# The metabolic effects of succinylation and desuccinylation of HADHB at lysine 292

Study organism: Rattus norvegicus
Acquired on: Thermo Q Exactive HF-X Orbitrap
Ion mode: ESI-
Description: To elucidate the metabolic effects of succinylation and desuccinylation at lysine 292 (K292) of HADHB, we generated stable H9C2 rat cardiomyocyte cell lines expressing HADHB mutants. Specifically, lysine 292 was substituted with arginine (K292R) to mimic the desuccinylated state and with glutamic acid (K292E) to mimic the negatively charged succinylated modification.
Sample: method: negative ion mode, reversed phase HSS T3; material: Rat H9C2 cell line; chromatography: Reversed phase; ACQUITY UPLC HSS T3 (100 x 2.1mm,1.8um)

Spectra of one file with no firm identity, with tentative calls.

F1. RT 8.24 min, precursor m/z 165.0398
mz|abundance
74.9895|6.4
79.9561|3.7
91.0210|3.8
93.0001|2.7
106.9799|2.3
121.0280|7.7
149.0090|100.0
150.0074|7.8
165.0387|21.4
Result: Tentative composition C5H9O6-. This ion alone may not settle the call.

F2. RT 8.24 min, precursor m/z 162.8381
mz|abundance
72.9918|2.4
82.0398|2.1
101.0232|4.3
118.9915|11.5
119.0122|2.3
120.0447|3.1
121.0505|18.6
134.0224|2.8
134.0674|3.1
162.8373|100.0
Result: No formula scored well. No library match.

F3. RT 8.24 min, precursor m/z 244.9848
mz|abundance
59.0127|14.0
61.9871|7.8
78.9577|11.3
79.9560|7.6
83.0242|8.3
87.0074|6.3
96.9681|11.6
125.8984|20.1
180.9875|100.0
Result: Fragments with one fitting formula: 87.0074 C3H3O3-, 83.0242 C3H3N2O-, 59.0127 C2H3O2-. Formula candidates: C8H6O7P-, score 0.24. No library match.

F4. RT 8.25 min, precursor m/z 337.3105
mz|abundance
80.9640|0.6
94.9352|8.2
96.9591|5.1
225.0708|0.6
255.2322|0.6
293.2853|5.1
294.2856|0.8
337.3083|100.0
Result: Ion C22H41O2-, likely [M-H]- of C22H42O2; structure open.

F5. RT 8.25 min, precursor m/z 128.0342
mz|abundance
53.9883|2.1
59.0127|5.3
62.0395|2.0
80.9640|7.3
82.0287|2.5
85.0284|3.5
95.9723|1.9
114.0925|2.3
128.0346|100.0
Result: The ion is C5H6NO3-.

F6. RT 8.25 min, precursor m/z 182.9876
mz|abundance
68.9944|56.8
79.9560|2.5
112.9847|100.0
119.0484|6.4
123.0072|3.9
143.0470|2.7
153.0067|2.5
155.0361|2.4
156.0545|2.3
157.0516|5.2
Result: Reads as inorganic or metal-containing ion. This scan alone may not settle the call.

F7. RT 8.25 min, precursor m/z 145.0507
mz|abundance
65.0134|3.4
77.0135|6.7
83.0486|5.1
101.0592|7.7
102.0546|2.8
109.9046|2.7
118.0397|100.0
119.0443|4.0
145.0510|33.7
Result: The ion is C7H5N4-. This scan alone may not settle the call.
Peak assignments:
  145.0510 precursor
  118.0397 C6H4N3- (loss of HCN)
  77.0135 C4HN2- (loss of C3H4N2)

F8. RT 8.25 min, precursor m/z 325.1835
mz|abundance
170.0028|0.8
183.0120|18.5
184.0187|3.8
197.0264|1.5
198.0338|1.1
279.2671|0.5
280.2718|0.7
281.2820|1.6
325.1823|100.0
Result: Tentative composition C18H29O3S-. The call may need more than this one scan.

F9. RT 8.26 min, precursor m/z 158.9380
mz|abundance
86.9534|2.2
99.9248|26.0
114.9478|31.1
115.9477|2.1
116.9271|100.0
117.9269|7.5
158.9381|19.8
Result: Reads as metal adduct ion.

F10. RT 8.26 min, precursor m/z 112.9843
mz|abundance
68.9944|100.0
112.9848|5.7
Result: [M-H]- of C2HF3O2, probably Trifluoroacetic acid, O=C(O)C(F)(F)F.
Peak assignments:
  112.9848 precursor
  68.9944 CF3- (loss of CO2)
Ranked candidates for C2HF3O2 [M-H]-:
  Trifluoroacetic acid, O=C(O)C(F)(F)F: 0.81
  none of these: 0.19

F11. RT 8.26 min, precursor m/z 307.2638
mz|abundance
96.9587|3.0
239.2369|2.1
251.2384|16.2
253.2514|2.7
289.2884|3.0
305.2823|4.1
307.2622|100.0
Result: Ion C20H35O2-, likely [M-H]- of C20H36O2; structure open.

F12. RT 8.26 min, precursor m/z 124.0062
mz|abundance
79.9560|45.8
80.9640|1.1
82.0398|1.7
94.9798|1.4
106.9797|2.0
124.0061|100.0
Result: Reads as inorganic or metal-containing ion.

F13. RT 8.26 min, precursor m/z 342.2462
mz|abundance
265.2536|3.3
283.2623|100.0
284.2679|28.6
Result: Formula candidates: C19H36NO2S-, score 0.79. Top candidate: [M-H]- of C19H37NO2S. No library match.

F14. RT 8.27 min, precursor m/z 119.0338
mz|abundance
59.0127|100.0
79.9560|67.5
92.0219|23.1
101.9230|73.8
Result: Tentative composition C4H7O4-.

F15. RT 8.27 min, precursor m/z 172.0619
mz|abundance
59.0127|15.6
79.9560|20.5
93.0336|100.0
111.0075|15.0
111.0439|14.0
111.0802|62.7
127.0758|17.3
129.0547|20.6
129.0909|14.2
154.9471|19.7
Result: Neutral losses: HNCO to 129.0547. Fragments with one fitting formula: 111.0075 C5H3O3-, 59.0127 C2H3O2-. No formula scored well. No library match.

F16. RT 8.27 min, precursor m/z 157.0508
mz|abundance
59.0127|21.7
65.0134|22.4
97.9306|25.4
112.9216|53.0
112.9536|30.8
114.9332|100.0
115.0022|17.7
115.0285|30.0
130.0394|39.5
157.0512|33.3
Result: Ion C8H5N4-, likely [M-H]- of C8H6N4; structure open. Much of the strong signal is not assigned to this ion.

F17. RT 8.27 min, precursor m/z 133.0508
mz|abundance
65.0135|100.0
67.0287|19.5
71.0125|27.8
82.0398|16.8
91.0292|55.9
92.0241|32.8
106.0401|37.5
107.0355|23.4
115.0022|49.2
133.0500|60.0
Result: Ion C6H5N4-, likely [M-H]- of C6H6N4; structure open.
Peak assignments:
  133.0500 precursor
  107.0355 C4H3N4- (loss of C2H2)
  106.0401 C5H4N3- (loss of HCN)
  92.0241 C4H2N3- (loss of C2H3N)
  91.0292 C5H3N2- (loss of CH2N2)
  67.0287 C3H3N2- (loss of C3H2N2)
  65.0135 C3HN2- (loss of C3H4N2)
Ranked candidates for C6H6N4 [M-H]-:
  1H-imidazo[4,5-b]pyridin-7-amine, Nc1ccnc2nc[nH]c12: 0.04
  2-(1H-imidazol-2-yl)-1H-imidazole, c1c[nH]c(-c2ncc[nH]2)n1: 0.04
  6-Methylpurine, Cc1ncnc2nc[nH]c12: 0.04
  none of these: 0.88

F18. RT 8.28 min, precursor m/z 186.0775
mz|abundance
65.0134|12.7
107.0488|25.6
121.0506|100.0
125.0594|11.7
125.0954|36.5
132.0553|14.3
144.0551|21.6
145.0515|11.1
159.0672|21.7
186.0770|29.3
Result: Ion C9H8N5-, likely [M-H]- of C9H9N5; structure open. This scan alone may not settle the call.
Peak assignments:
  186.0770 precursor
  145.0515 C7H5N4- (loss of C2H3N)
  144.0551 C8H6N3- (loss of CH2N2)
  132.0553 C7H6N3- (loss of C2H2N2)
  121.0506 C5H5N4- (loss of C4H3N)
  107.0488 C5H5N3-•
  65.0134 C3HN2- (loss of C6H7N3)

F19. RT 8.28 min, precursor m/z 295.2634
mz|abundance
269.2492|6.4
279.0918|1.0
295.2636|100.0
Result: Tentative composition C19H35O2-.

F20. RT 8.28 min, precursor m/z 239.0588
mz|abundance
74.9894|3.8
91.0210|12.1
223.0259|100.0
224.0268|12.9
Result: Formula candidates: C9H11N4O2S-, score 0.70; C8H15O6S-, score 0.26. Top candidate: [M-H]- of C9H12N4O2S. Assuming C9H11N4O2S-: fragment formulas: 223.0259 C8H7N4O2S-, 91.0210 C3H7OS-. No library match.

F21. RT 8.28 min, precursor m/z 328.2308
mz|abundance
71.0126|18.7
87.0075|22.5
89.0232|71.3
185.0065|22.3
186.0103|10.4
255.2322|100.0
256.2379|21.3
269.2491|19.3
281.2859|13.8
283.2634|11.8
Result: Fragments with one fitting formula: 89.0232 C3H5O3-, 87.0075 C3H3O3-, 71.0126 C3H3O2-. No formula scored well. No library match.

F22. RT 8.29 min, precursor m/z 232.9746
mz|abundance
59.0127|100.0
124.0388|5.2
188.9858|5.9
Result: Ion C9H7Cl2O3-, likely [M-H]- of C9H8Cl2O3; structure open.
Peak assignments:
  188.9858 C8H7Cl2O- (loss of CO2)
  59.0127 C2H3O2- (loss of C7H4Cl2O)

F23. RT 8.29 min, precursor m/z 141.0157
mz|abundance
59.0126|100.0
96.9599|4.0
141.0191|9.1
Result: Tentative composition C4H6NaO4-. This ion alone may not settle the call.
Peak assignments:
  59.0126 C2H3O2- (loss of C2H3NaO2)

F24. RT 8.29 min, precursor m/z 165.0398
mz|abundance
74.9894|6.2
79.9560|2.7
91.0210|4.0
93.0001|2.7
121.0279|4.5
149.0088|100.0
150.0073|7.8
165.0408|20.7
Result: Tentative composition C5H9O6-. This ion alone may not settle the call.

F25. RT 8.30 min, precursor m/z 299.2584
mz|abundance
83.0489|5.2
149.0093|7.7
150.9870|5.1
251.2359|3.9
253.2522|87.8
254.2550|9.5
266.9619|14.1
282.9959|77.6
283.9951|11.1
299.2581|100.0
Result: The ion is C18H35O3-.

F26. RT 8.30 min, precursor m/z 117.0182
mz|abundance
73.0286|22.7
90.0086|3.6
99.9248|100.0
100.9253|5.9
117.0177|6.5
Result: The ion is C4H5O4-.

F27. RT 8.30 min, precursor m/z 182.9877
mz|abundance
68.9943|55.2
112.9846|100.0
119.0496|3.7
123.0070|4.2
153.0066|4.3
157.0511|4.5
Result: Reads as inorganic or metal-containing ion. This scan alone may not settle the call.

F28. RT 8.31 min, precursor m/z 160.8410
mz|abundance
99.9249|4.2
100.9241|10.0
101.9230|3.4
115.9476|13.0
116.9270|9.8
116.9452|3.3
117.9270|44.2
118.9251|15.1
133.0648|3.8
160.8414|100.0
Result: No formula scored well. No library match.

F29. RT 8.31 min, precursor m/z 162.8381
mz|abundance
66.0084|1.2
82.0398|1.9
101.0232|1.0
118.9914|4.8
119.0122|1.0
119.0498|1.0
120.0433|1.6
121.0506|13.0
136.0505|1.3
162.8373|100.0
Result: No formula scored well. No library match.

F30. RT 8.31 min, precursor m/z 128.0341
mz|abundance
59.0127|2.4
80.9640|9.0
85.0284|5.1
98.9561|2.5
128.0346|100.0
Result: Tentative composition C5H6NO3-.

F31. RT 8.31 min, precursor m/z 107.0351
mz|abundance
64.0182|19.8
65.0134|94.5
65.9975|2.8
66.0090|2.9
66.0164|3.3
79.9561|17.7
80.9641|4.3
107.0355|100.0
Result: Fragments with one fitting formula: 64.0182 C4H2N-. Formula candidates: C4H3N4-, score 0.61. Top candidate: [M-H]- of C4H4N4. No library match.

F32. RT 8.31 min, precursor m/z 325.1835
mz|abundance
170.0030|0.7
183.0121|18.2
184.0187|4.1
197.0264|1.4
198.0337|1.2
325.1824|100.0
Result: The ion is C18H29O3S-.

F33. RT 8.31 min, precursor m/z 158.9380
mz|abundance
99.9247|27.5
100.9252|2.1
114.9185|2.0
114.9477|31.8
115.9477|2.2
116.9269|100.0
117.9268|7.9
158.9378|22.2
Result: Reads as inorganic or metal-containing ion.

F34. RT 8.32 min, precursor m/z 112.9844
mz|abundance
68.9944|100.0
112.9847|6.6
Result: [M-H]- of C2HF3O2, probably Trifluoroacetic acid, O=C(O)C(F)(F)F. This scan alone may not settle the call.
Peak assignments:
  112.9847 precursor
  68.9944 CF3- (loss of CO2)
Ranked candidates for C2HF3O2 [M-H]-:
  Trifluoroacetic acid, O=C(O)C(F)(F)F: 0.77
  none of these: 0.23
